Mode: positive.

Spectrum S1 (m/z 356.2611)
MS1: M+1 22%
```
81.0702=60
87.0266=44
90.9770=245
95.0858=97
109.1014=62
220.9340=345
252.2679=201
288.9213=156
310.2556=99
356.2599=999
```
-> Neutral losses: CH2O2 to 310.2556. Small ions: 109.1014 C8H13+, 95.0858 C7H11+, 81.0702 C6H9+. No confident formula. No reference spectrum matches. tR 2.8 min. Energy setting: 25.

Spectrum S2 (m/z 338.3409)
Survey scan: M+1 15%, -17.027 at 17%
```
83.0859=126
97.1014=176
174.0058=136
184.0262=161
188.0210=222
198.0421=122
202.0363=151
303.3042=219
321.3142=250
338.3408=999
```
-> Ion C22H44NO+, likely [M+H]+ of C22H43NO; structure open. Confidence 0.73. tR 3.1 min. Energy setting: 25.
Fragment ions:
- 338.3408 C22H44NO+ (precursor)
- 303.3042 C22H39+ (loss of H2O + NH3)
- 97.1014 C7H13+
- 83.0859 C6H11+

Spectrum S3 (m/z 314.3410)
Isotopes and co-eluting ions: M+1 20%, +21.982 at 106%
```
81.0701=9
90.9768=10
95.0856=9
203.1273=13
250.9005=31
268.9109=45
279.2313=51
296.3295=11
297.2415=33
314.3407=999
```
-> Small ions: 95.0856 C7H11+, 81.0701 C6H9+. No confident formula. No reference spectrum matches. tR 2.8 min. Energy setting: 25.

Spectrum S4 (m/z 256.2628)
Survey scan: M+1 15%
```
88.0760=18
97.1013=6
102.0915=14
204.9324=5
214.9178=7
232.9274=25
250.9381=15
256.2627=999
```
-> Composition C16H34NO+; not identified further. This scan alone may not settle the call. tR 3.0 min. Energy setting: 25.

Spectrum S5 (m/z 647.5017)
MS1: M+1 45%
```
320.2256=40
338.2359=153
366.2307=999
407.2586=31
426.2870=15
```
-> Tentative formulas, best first: C35H71N2O6S+, score 0.11. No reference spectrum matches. tR 3.0 min. Energy setting: 25.

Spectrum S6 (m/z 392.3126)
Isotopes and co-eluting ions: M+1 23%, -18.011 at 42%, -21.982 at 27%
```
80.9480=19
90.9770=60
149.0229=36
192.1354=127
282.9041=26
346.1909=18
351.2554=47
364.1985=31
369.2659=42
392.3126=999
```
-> Ion formula probably C22H43NNaO3+. This ion alone may not settle the call. tR 2.9 min. Energy setting: 25.

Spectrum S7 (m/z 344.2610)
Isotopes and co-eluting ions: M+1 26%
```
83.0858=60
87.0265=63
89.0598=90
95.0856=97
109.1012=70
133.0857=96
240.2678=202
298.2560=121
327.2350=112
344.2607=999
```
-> Ion C19H38NO2S+, likely [M+H]+ of C19H37NO2S; structure open. Class: Carboxylic acids and derivatives. Confidence 0.88. tR 3.0 min. Energy setting: 25.
Possible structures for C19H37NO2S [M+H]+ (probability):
- CCCCCCCCCCCCCCCC1NC(C(=O)O)CS1 (in silico) (0.22)
- other (0.78)
Fragment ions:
- 344.2607 C19H38NO2S+ (precursor)
- 327.2350 C19H35O2S+ (loss of NH3)
- 298.2560 C18H36NS+ (loss of CH2O2)
- 240.2678 C16H34N+
- 109.1012 C8H13+
- 95.0856 C7H11+
- 87.0265 C4H7S+
- 83.0858 C6H11+

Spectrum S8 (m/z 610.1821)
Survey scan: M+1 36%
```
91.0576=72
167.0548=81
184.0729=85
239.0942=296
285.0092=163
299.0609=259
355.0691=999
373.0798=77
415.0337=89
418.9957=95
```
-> Likely siloxane background ion. Confidence 0.95. tR 3.0 min. Energy setting: 25.

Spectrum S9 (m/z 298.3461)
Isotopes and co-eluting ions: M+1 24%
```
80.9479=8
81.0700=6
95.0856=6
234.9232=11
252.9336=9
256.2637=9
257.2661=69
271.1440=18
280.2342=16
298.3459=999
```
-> Small ions: 95.0856 C7H11+, 81.0700 C6H9+. No confident formula. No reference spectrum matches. tR 2.9 min. Energy setting: 25.

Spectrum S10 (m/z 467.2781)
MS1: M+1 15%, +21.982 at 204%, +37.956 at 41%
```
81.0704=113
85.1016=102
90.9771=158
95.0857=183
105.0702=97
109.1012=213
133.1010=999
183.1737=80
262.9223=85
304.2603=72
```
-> Tentative formulas, best first: C29H39O5+, score 0.77. If right, neutral C29H38O5, [M+H]+. If C29H39O5+: fragment formulas: 183.1737 C12H23O+, 133.1010 C10H13+, 109.1012 C8H13+, 105.0702 C8H9+, 95.0857 C7H11+, 85.1016 C6H13+, 81.0704 C6H9+. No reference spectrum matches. tR 2.9 min. Energy setting: 25.

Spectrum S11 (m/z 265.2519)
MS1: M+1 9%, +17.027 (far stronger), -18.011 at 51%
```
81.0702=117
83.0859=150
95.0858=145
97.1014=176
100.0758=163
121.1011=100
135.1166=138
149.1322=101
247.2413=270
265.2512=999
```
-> Ion C18H33O+, likely [M+H-H2O]+ of C18H34O2; structure open. Class: Fatty Acyls. Confidence 0.82. tR 3.1 min. Energy setting: 25.
Fragment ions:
- 265.2512 C18H33O+ (precursor)
- 247.2413 C18H31+ (loss of H2O)
- 149.1322 C11H17+
- 135.1166 C10H15+
- 121.1011 C9H13+
- 97.1014 C7H13+
- 95.0858 C7H11+
- 83.0859 C6H11+
- 81.0702 C6H9+

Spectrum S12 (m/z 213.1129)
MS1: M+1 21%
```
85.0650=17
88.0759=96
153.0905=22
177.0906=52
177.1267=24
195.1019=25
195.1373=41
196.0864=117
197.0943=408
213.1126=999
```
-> Ion C12H13N4+, likely [M+H]+ of C12H12N4; structure open. Confidence 0.86. tR 3.1 min. Energy setting: 25.
Possible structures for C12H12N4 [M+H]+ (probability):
- carbazole-3,6,9-triamine, Nc1ccc2c(c1)c1cc(N)ccc1n2N (0.13)
- carbazole-2,7,9-triamine, Nc1ccc2c3ccc(N)cc3n(N)c2c1 (0.10)
- 5,10-dihydrophenazine-2,8-diamine, Nc1ccc2c(c1)Nc1cc(N)ccc1N2 (0.05)
- biphenylene-2,3,6,7-tetramine, Nc1cc2c(cc1N)-c1cc(N)c(N)cc1-2 (0.05)
- other (0.67)
Fragment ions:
- 213.1126 C12H13N4+ (precursor)
- 197.0943 C12H11N3+•
- 196.0864 C12H10N3+ (loss of NH3)

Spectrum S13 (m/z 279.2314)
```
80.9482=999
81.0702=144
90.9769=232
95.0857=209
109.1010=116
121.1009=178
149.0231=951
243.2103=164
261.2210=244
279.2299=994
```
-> Small ions: 121.1009 C9H13+, 109.1010 C8H13+, 95.0857 C7H11+, 81.0702 C6H9+. No confident formula. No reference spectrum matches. The spectrum may be mixed. tR 2.8 min. Energy setting: 25.

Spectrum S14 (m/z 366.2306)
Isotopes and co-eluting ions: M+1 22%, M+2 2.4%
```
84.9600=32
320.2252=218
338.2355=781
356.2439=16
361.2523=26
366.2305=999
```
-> Neutral losses: CO to 338.2355, CH2O2 to 320.2252. Tentative formulas, best first: C17H36NO5S+, score 0.18. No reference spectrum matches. tR 3.0 min. Energy setting: 25.

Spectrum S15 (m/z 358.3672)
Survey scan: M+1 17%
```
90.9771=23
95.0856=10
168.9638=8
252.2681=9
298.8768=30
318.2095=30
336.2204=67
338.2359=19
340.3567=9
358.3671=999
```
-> Neutral losses: H2O to 340.3567. Small ions: 95.0856 C7H11+. No confident formula. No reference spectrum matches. tR 2.9 min. Energy setting: 25.

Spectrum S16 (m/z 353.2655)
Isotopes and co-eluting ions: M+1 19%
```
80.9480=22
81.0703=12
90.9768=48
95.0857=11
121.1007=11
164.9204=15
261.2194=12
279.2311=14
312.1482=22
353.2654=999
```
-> Ion formula probably C19H38NaO4+. This spectrum alone may not be enough to confirm it. tR 3.1 min. Energy setting: 25.

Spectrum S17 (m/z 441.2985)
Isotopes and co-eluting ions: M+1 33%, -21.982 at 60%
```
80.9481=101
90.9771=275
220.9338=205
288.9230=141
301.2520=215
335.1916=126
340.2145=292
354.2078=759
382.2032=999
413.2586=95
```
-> No confident formula. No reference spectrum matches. tR 2.9 min. Energy setting: 25.

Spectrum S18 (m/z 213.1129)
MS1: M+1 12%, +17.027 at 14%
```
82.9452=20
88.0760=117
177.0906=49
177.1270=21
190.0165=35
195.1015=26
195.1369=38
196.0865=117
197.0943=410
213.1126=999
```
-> Ion C12H13N4+, likely [M+H]+ of C12H12N4; structure open. Confidence 0.86. tR 2.9 min. Energy setting: 25.
Possible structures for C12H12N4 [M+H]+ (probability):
- carbazole-3,6,9-triamine, Nc1ccc2c(c1)c1cc(N)ccc1n2N (0.13)
- carbazole-2,7,9-triamine, Nc1ccc2c3ccc(N)cc3n(N)c2c1 (0.10)
- 5,10-dihydrophenazine-2,8-diamine, Nc1ccc2c(c1)Nc1cc(N)ccc1N2 (0.05)
- biphenylene-2,3,6,7-tetramine, Nc1cc2c(cc1N)-c1cc(N)c(N)cc1-2 (0.05)
- other (0.67)
Fragment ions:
- 213.1126 C12H13N4+ (precursor)
- 197.0943 C12H11N3+•
- 196.0865 C12H10N3+ (loss of NH3)

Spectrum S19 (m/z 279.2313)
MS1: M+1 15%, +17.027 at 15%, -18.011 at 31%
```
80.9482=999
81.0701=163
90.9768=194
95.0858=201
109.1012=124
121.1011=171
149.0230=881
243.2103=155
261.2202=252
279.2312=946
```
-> Composition C18H31O2+; not identified further. tR 3.1 min. Energy setting: 25.

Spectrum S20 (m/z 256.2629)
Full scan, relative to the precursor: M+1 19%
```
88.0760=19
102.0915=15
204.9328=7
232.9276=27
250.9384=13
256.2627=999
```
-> Composition C16H34NO+; not identified further. May be an in-source fragment. tR 3.1 min. Energy setting: 25.

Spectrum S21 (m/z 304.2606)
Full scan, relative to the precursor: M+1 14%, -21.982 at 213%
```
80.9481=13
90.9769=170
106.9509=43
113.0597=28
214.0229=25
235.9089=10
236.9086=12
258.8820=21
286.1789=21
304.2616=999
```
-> Composition C18H35NNaO+; not identified further. This ion alone may not settle the call. tR 2.8 min. Energy setting: 25.

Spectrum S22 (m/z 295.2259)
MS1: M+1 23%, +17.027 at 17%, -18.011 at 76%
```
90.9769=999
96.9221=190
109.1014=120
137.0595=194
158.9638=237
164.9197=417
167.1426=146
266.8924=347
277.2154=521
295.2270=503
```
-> Ion C18H31O3+, likely [M+H]+ of C18H30O3; structure open. Some main peaks are unassigned, so the spectrum may be mixed. tR 2.8 min. Energy setting: 25.

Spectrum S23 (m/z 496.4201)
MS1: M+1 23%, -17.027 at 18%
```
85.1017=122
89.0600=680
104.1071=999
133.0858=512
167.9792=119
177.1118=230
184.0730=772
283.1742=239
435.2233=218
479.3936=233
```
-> Small ions: 133.0858 C6H13O3+, 104.1071 C5H14NO+, 89.0600 C4H9O2+, 85.1017 C6H13+. No confident formula. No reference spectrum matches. tR 2.8 min. Energy setting: 25.

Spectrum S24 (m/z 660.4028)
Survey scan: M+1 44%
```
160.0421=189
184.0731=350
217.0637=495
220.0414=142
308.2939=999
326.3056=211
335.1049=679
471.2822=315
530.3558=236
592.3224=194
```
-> No confident formula. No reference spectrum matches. tR 3.0 min. Energy setting: 25.

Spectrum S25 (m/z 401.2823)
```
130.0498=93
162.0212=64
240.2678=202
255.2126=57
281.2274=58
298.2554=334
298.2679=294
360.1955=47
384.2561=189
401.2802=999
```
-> Neutral losses: NH3 to 384.2561. Small ions: 130.0498 C5H8NO3+. No confident formula. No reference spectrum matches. tR 2.9 min. Energy setting: 25.

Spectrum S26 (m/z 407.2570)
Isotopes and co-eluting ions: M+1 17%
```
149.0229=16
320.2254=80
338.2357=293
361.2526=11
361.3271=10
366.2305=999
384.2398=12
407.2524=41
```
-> Tentative formulas, best first: C19H39N2O5S+, score 0.11. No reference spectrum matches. tR 3.0 min. Energy setting: 25.

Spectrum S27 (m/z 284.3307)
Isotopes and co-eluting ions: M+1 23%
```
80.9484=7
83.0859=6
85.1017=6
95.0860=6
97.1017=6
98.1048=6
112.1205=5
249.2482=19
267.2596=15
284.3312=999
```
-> Ion formula probably C19H42N+. This scan alone may not settle the call. tR 2.9 min. Energy setting: 25.

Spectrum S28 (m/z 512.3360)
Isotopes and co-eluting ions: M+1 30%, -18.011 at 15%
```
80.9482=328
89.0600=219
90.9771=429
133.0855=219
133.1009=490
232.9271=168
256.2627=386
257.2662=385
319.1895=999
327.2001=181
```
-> Small ions: 133.1009 C10H13+, 133.0855 C6H13O3+, 89.0600 C4H9O2+. No confident formula. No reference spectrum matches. tR 2.9 min. Energy setting: 25.

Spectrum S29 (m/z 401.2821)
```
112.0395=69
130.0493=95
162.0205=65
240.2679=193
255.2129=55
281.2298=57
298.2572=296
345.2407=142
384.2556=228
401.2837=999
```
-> Ion C21H41N2O3S+, likely [M+H]+ of C21H40N2O3S; structure open. Confidence 0.80. tR 3.0 min. Energy setting: 25.
Possible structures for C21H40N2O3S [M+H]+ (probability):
- CCCCCCCCCCCCCCCC1NC(C(=O)NCC(=O)O)CS1 (in silico) (0.21)
- other (0.79)
Fragment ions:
- 401.2837 C21H41N2O3S+ (precursor)
- 384.2556 C21H38NO3S+ (loss of NH3)
- 298.2572 C18H36NS+
- 281.2298 C18H33S+
- 240.2679 C16H34N+
- 130.0493 C5H8NO3+
- 112.0395 C5H6NO2+

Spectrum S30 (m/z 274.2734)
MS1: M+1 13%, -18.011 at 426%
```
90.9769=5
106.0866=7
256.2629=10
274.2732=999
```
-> Composition C16H36NO2+; not identified further. Confidence 1.00. tR 2.9 min. Energy setting: 25.
Possible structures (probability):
- Palmitic acid, CCCCCCCCCCCCCCCC(=O)O as [M+NH4]+ (0.30)
- Lauryldiethanolamine, CCCCCCCCCCCCN(CCO)CCO as [M+H]+ (0.06)
- other (0.64)
Fragment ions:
- 274.2732 C16H36NO2+ (precursor)
- 256.2629 C16H34NO+ (loss of H2O)
- 106.0866 C4H12NO2+

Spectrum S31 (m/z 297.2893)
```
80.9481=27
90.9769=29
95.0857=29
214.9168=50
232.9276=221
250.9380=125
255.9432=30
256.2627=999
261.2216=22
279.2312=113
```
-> Ion formula probably C18H37N2O+. Confidence 0.72. The spectrum may be mixed. tR 2.9 min. Energy setting: 25.
Fragment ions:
- 256.2627 C16H34NO+ (loss of C2H3N)

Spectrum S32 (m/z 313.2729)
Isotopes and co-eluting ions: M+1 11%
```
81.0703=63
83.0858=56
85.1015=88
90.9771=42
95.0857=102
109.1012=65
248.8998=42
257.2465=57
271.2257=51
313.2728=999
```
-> Likely the lipid MG 16:0 (C19H38O4, [M+H-H2O]+). Confidence 0.78. tR 3.1 min. Energy setting: 25.
Fragment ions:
- 313.2728 C19H37O3+ (precursor)
- 109.1012 C8H13+
- 95.0857 C7H11+
- 85.1015 C6H13+
- 83.0858 C6H11+
- 81.0703 C6H9+

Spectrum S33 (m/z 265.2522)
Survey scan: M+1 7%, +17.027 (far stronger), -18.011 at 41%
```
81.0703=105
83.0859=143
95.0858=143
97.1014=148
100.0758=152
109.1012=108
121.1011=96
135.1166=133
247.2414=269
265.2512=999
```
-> Ion C18H33O+, likely [M+H-H2O]+ of C18H34O2; structure open. Class: Fatty Acyls. Confidence 0.82. tR 2.9 min. Energy setting: 25.
Fragment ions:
- 265.2512 C18H33O+ (precursor)
- 247.2414 C18H31+ (loss of H2O)
- 135.1166 C10H15+
- 121.1011 C9H13+
- 109.1012 C8H13+
- 97.1014 C7H13+
- 95.0858 C7H11+
- 83.0859 C6H11+
- 81.0703 C6H9+

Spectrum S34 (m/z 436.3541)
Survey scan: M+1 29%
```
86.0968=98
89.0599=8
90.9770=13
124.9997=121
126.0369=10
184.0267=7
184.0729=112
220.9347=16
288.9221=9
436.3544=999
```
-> Likely 2-[hydroxy(octadecoxy)phosphoryl]oxyethyl-trimethylazanium, CCCCCCCCCCCCCCCCCCOP(=O)([O-])OCC[N+](C)(C)C or a close isomer (C23H50NO4P, [M+H]+). Confidence 0.70. tR 2.9 min. Energy setting: 25.
Possible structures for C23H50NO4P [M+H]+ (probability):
- 2-[hydroxy(octadecoxy)phosphoryl]oxyethyl-trimethylazanium, CCCCCCCCCCCCCCCCCCOP(=O)([O-])OCC[N+](C)(C)C (0.70)
- other (0.30)
Fragment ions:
- 436.3544 C23H51NO4P+ (precursor)
- 184.0729 C5H15NO4P+
- 124.9997 C2H6O4P+
- 86.0968 C5H12N+

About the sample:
Species: Homo sapiens
Acquired on: ABI Sciex 6600 TripleTOF
Strain: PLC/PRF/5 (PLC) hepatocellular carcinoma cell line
Genotype: circLARP2 knockout
Material: Cultured cells
Run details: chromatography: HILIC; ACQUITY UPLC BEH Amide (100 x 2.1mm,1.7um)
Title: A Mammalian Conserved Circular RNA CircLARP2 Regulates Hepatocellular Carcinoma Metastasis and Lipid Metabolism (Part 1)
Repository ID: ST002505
